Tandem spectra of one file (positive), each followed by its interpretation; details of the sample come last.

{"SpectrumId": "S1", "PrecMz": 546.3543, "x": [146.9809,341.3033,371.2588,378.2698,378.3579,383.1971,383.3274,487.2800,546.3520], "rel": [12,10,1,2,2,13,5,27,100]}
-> Likely the lipid LPC 18:0 (C26H54NO7P, [M+Na]+). Eluted at 139 s.

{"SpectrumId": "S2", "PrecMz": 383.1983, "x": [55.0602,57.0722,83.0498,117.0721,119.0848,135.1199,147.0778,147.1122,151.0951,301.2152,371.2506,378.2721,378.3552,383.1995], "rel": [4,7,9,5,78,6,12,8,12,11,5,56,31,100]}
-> Fragments with one fitting formula: 147.1122 C6H15N2O2+, 119.0848 C9H11+, 83.0498 C5H7O+. Eluted at 139 s.

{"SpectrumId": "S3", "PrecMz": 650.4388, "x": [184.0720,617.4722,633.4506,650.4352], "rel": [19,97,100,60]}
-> Ion formula C33H65NO9P+; adduct and structure open. A better scan would help confirm this. Some main peaks are unassigned, so the spectrum may be mixed. Eluted at 141 s.

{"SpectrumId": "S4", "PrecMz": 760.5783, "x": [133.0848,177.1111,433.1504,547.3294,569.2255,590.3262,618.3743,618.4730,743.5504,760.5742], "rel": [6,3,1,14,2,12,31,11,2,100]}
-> Best ion formula, uncertain: C38H82NO13+. Eluted at 130 s.

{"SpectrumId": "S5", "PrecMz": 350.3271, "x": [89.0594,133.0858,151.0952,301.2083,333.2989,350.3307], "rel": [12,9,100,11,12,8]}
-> Fragments with one fitting formula: 133.0858 C6H13O3+, 89.0594 C4H9O2+. Eluted at 136 s.

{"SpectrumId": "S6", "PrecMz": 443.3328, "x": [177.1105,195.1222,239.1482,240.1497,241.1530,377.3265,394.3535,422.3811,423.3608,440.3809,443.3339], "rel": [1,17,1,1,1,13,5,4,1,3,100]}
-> Best ion formula, uncertain: C23H48NaO6+. A better scan would help confirm this. Eluted at 131 s.

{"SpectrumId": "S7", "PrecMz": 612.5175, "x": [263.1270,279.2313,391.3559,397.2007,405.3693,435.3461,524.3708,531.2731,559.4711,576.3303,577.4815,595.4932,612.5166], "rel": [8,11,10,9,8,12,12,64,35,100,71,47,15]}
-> Likely formula C36H66O6 ([M+NH4]+, ion C36H70NO6+). Eluted at 138 s.

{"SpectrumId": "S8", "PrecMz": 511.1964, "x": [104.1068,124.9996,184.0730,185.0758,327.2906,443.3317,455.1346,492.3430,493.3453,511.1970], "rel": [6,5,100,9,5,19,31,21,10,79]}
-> Losses from the precursor: C4H8 to 455.1346. Fragments with one fitting formula: 104.1068 C5H14NO+. Eluted at 132 s.

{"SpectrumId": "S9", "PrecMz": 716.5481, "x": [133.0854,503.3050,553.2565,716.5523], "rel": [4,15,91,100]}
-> Fragment formulas: 503.3050 C22H47O12+, 133.0854 C6H13O3+. Likely formula C36H74O12 ([M+NH4]+, ion C36H78NO12+). Eluted at 133 s.

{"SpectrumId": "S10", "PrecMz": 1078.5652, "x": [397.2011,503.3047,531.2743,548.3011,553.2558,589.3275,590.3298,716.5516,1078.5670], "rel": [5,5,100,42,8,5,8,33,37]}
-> Best ion formula, uncertain: C66H80NO12+. This ion alone may not settle the call. Some main peaks are unassigned, so the spectrum may be mixed. Eluted at 133 s.

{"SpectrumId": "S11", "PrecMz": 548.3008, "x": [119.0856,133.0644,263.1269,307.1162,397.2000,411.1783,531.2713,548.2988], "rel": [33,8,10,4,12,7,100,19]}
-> Likely formula C33H38O6 ([M+NH4]+, ion C33H42NO6+). Eluted at 134 s.

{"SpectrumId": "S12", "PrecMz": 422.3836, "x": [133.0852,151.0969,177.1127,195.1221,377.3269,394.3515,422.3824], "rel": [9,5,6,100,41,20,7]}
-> Tentatively 2-[2-[2-(2-pentadecoxyethoxy)ethoxy]ethoxy]ethanol, CCCCCCCCCCCCCCCOCCOCCOCCOCCO or a related isomer (C23H48O5, [M+NH4]+). Eluted at 131 s.
Candidates for C23H48O5 [M+NH4]+, with the chance of each: 2-[2-[2-(2-pentadecoxyethoxy)ethoxy]ethoxy]ethanol, CCCCCCCCCCCCCCCOCCOCCOCCOCCO 67%; something else 33%

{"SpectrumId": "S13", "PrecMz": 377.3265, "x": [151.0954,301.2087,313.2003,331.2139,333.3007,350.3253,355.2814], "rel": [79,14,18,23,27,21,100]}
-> Best ion formula, uncertain: C21H45O5+. A better scan would help confirm this. Some main peaks are unassigned, so the spectrum may be mixed. Eluted at 136 s.

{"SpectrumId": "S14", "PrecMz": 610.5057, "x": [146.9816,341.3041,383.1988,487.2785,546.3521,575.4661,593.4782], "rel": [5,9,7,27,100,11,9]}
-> Best ion formula, uncertain: C36H68NO6+. A better scan would help confirm this. Some main peaks are unassigned, so the spectrum may be mixed. Eluted at 140 s.

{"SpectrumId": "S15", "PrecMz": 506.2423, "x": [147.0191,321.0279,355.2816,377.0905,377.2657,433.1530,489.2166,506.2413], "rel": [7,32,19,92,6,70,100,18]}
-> Likely formula C23H38O7P2 ([M+NH4]+, ion C23H42NO7P2+). Eluted at 137 s.
Candidates for C23H38O7P2 [M+NH4]+, with the chance of each: CC(C)(C)c1cc(C(C)(C)C)c(OP2OCC3(CO2)COP(=O)(O)OC3)c(C(C)(C)C)c1 (in silico) 18%; something else 82%

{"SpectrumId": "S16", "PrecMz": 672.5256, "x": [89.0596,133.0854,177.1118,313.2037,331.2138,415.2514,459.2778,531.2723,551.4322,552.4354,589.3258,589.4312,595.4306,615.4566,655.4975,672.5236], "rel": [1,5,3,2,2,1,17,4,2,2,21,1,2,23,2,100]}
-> Likely formula C34H70O11 ([M+NH4]+, ion C34H74NO11+). Eluted at 135 s.

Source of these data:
Organism: Homo sapiens
Material: plasma
Project: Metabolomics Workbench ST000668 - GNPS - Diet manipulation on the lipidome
